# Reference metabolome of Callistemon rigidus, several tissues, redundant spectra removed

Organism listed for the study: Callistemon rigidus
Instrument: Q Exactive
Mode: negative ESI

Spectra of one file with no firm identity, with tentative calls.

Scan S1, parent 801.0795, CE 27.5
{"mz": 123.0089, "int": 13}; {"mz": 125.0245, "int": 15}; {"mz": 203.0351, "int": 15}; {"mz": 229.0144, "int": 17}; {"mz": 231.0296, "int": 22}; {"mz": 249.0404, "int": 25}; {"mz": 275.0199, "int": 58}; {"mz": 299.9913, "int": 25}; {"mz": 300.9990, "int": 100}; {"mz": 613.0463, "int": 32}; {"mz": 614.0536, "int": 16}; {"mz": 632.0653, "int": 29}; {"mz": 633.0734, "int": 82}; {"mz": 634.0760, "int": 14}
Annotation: Tentatively O=C(OC1OC2COC(=O)c3cc(Oc4c(C(=O)O)cc(O)c(O)c4O)c(O)c(O)c3-c3c(cc(O)c(O)c3O)C(=O)OC(C2O)C1O)c1cc(O)c(O)c(O)c1 or a related isomer (C34H26O23, [M-H]-). (p = 0.52).
Peak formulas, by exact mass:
- 633.0734 C27H21O18- loss of C7H4O5
- 632.0653 C27H20O18-•
- 614.0536 C27H18O17-•
- 613.0463 C27H17O17- loss of C7H8O6
- 275.0199 C13H7O7-
- 249.0404 C12H9O6-
- 231.0296 C12H7O5-
- 203.0351 C11H7O4-
- 125.0245 C6H5O3-

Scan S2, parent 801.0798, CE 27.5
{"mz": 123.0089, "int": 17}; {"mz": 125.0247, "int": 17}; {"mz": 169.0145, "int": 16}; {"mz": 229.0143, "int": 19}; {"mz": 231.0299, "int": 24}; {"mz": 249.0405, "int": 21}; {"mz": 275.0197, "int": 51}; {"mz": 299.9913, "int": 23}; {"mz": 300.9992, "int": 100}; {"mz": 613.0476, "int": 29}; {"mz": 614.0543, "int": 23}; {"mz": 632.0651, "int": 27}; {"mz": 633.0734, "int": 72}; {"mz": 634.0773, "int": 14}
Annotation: Tentatively O=C(OC1OC2COC(=O)c3cc(Oc4c(C(=O)O)cc(O)c(O)c4O)c(O)c(O)c3-c3c(cc(O)c(O)c3O)C(=O)OC(C2O)C1O)c1cc(O)c(O)c(O)c1 or a related isomer (C34H26O23, [M-H]-). (p = 0.52).
Peak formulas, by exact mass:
- 633.0734 C27H21O18- loss of C7H4O5
- 632.0651 C27H20O18-•
- 614.0543 C27H18O17-•
- 613.0476 C27H17O17- loss of C7H8O6
- 275.0197 C13H7O7-
- 249.0405 C12H9O6-
- 231.0299 C12H7O5-
- 169.0145 C7H5O5-
- 125.0247 C6H5O3-

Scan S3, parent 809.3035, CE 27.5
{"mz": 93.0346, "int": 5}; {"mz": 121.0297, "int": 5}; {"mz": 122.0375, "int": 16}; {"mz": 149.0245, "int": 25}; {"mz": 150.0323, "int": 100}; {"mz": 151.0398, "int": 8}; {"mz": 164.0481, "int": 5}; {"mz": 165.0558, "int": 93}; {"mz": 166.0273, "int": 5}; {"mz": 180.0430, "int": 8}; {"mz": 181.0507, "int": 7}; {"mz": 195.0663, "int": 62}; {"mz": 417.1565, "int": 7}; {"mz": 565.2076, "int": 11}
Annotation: Tentatively COc1cc(C(O)C(CO)Oc2c(OC)cc(C3OCC4C(c5cc(OC)c(OC(CO)C(O)c6ccc(O)c(OC)c6)c(OC)c5)OCC34)cc2OC)ccc1O or a related isomer (C42H50O16, [M-H]-). (p = 0.52).
Chance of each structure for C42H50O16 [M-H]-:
- 17% COc1cc(C(O)C(CO)Oc2c(OC)cc(C3OCC4C(c5cc(OC)c(OC(CO)C(O)c6ccc(O)c(OC)c6)c(OC)c5)OCC34)cc2OC)ccc1O
- 8% COc1cc(C(O)C(CO)Oc2ccc(C(O)C(CO)Oc3c(OC)cc(C4OCC5C(c6cc(OC)c(O)c(OC)c6)OCC45)cc3OC)cc2OC)ccc1O
- 3% COc1cc(C(O)C(CO)Oc2c(OC)cc(C3OCC4C(c5cc(OC)c(OC(CO)C(O)c6cccc(O)c6OC)c(OC)c5)OCC34)cc2OC)ccc1O
- 72% other
Peak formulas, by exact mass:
- 565.2076 C31H33O10-
- 417.1565 C22H25O8-
- 195.0663 C10H11O4-
- 181.0507 C9H9O4-
- 165.0558 C9H9O3-
- 151.0398 C8H7O3-
- 150.0323 C8H6O3-•
- 149.0245 C8H5O3-
- 122.0375 C7H6O2-•
- 121.0297 C7H5O2-
- 93.0346 C6H5O-

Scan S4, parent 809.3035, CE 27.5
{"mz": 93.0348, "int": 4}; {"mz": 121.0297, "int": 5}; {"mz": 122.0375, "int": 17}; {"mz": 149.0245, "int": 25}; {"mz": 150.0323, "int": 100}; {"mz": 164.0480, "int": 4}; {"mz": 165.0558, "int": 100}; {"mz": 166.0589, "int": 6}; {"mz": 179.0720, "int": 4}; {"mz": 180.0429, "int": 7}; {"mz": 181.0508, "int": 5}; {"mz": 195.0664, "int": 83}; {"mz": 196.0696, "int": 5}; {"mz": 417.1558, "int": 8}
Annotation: Tentatively COc1cc(C(O)C(CO)Oc2c(OC)cc(C3OCC4C(c5cc(OC)c(OC(CO)C(O)c6ccc(O)c(OC)c6)c(OC)c5)OCC34)cc2OC)ccc1O or a related isomer (C42H50O16, [M-H]-). (p = 0.52).
Chance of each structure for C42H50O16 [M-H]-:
- 17% COc1cc(C(O)C(CO)Oc2c(OC)cc(C3OCC4C(c5cc(OC)c(OC(CO)C(O)c6ccc(O)c(OC)c6)c(OC)c5)OCC34)cc2OC)ccc1O
- 8% COc1cc(C(O)C(CO)Oc2ccc(C(O)C(CO)Oc3c(OC)cc(C4OCC5C(c6cc(OC)c(O)c(OC)c6)OCC45)cc3OC)cc2OC)ccc1O
- 3% COc1cc(C(O)C(CO)Oc2c(OC)cc(C3OCC4C(c5cc(OC)c(OC(CO)C(O)c6cccc(O)c6OC)c(OC)c5)OCC34)cc2OC)ccc1O
- 72% other
Peak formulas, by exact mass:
- 417.1558 C22H25O8-
- 195.0664 C10H11O4-
- 181.0508 C9H9O4-
- 179.0720 C10H11O3-
- 165.0558 C9H9O3-
- 150.0323 C8H6O3-•
- 149.0245 C8H5O3-
- 122.0375 C7H6O2-•
- 121.0297 C7H5O2-
- 93.0348 C6H5O-

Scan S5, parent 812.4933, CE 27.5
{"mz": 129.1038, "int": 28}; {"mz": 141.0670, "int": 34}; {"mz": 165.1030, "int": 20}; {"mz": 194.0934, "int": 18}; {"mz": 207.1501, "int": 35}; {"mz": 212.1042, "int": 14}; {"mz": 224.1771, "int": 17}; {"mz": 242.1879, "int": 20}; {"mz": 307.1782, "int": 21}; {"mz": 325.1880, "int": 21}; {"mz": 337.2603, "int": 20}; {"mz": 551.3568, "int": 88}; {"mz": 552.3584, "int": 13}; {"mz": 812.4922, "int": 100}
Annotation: Small ions: 141.0670 C6H9N2O2-, 129.1038 C6H13N2O-. No formula scored well. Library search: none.

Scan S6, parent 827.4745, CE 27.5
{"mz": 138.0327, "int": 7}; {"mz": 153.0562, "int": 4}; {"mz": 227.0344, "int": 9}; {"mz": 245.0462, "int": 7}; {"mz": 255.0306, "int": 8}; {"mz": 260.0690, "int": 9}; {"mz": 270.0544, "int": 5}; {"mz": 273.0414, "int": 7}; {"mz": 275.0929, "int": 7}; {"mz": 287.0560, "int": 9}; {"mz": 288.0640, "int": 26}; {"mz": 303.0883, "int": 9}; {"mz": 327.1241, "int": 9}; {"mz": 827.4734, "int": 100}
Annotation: Small ions: 153.0562 C8H9O3-. No formula scored well. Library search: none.

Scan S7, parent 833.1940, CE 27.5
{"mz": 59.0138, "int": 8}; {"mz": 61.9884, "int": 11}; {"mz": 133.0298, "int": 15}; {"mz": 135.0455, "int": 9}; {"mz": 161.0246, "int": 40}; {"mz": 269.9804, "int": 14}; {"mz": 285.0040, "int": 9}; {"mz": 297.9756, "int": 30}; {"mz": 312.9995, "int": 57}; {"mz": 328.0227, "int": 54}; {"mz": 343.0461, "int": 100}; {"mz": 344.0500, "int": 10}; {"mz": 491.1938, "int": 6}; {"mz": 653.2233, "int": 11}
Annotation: Small ions: 59.0138 C2H3O2-. No formula scored well. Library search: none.

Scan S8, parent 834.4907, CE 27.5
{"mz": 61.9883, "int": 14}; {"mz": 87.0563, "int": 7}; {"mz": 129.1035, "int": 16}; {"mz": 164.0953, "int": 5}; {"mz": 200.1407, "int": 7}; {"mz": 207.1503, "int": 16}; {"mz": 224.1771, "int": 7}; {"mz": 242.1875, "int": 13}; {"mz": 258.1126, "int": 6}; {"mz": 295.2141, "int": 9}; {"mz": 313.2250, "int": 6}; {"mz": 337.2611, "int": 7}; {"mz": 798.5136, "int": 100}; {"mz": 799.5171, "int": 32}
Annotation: Mass differences fit HCl to 798.5136. Small ions: 129.1035 C6H13N2O-, 87.0563 C3H7N2O-. No formula scored well. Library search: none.

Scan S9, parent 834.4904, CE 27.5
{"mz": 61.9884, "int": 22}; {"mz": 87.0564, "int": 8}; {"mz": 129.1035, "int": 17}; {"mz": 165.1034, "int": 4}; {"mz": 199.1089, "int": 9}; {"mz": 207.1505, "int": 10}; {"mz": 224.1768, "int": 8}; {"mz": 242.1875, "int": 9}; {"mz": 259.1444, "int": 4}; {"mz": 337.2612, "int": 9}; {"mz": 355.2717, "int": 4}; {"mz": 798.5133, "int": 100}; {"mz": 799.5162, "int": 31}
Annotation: Mass differences fit HCl to 798.5133. Small ions: 129.1035 C6H13N2O-, 87.0564 C3H7N2O-. No formula scored well. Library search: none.

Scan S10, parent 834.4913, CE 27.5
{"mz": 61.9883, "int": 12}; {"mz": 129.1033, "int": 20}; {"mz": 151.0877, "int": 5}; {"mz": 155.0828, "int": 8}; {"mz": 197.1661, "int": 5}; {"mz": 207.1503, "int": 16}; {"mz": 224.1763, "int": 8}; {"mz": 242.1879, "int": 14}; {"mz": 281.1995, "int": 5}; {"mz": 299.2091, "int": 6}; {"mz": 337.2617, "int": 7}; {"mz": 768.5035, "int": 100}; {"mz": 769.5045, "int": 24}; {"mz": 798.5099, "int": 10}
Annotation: Small ions: 155.0828 C7H11N2O2-, 129.1033 C6H13N2O-. No formula scored well. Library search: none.

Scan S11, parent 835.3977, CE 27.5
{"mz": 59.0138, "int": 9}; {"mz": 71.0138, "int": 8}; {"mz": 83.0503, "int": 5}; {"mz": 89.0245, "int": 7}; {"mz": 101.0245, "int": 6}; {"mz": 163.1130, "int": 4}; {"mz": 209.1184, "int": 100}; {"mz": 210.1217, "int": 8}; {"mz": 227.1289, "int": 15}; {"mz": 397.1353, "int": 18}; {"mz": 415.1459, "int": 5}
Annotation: Small ions: 101.0245 C4H5O3-, 89.0245 C3H5O3-, 83.0503 C5H7O-, 71.0138 C3H3O2-, 59.0138 C2H3O2-. No formula scored well. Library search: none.

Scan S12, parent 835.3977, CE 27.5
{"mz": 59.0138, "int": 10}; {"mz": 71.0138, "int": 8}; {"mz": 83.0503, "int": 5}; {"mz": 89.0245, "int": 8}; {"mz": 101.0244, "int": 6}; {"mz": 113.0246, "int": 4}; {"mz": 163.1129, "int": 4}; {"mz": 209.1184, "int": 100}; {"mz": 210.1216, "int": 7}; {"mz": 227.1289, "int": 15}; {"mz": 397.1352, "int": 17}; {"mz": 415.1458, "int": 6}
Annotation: Small ions: 101.0244 C4H5O3-, 89.0245 C3H5O3-, 71.0138 C3H3O2-, 59.0138 C2H3O2-. No formula scored well. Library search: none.

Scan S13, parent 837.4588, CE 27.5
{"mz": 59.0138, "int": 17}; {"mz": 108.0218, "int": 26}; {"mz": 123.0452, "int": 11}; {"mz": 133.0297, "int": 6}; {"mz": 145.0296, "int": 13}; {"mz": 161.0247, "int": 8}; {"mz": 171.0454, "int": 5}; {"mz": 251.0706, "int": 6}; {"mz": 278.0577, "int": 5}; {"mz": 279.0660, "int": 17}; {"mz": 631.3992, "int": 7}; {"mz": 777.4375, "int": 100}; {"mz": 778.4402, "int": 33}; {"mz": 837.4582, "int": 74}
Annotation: Mass differences fit C2H4O2 to 777.4375. Small ions: 123.0452 C7H7O2-, 59.0138 C2H3O2-. No formula scored well. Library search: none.

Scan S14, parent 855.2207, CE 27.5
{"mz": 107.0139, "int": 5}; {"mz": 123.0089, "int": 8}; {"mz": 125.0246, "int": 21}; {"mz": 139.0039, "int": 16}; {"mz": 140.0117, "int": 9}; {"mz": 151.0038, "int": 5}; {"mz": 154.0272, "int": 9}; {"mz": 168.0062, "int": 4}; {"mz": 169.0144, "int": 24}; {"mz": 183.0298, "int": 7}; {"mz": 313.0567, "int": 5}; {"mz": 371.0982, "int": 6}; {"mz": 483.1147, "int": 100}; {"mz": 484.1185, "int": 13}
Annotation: Best ion formula, uncertain: C37H43O23-. (p = 0.79).
Peak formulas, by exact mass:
- 483.1147 C21H23O13-
- 371.0982 C16H19O10-
- 313.0567 C13H13O9-
- 183.0298 C8H7O5-
- 169.0144 C7H5O5-
- 125.0246 C6H5O3-

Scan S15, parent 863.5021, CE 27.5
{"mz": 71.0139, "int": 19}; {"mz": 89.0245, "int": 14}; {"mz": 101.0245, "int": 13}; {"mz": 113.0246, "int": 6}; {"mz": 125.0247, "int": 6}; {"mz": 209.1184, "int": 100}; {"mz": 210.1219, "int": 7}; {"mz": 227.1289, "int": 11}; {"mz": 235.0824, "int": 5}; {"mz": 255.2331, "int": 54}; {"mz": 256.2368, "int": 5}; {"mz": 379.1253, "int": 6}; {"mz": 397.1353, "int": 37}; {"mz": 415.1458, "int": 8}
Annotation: Best ion formula, uncertain: C43H75O17-. (p = 0.62).
Peak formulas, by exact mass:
- 415.1458 C15H27O13-
- 397.1353 C15H25O12-
- 379.1253 C15H23O11-
- 255.2331 C16H31O2-
- 235.0824 C9H15O7-
- 227.1289 C12H19O4-
- 209.1184 C12H17O3-
- 125.0247 C6H5O3-
- 113.0246 C5H5O3-
- 101.0245 C4H5O3-
- 89.0245 C3H5O3-
- 71.0139 C3H3O2-

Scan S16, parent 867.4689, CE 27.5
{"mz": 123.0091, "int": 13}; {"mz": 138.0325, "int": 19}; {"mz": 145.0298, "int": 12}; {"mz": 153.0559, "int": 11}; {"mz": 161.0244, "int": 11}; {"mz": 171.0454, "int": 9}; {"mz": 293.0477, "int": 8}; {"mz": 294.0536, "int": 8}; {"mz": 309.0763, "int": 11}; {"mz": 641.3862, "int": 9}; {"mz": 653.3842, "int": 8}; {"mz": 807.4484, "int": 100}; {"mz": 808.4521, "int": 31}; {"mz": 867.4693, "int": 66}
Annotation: Mass differences fit C2H4O2 to 807.4484. Small ions: 153.0559 C8H9O3-. No formula scored well. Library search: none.

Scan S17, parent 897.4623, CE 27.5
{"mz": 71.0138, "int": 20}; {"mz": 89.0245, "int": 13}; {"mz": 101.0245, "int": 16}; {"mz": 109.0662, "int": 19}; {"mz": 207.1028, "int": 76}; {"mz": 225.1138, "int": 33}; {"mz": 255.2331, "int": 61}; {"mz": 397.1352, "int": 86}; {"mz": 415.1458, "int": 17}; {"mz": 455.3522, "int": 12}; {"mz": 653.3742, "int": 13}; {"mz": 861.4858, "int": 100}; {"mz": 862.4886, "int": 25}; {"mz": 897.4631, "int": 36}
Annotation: Mass differences fit HCl to 861.4858. Small ions: 109.0662 C7H9O-, 101.0245 C4H5O3-, 89.0245 C3H5O3-, 71.0138 C3H3O2-. No formula scored well. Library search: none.

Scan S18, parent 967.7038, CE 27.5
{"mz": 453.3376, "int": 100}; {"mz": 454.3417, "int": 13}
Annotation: Best ion formula, uncertain: C62H95O8-.
Peak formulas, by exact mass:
- 453.3376 C30H45O3-
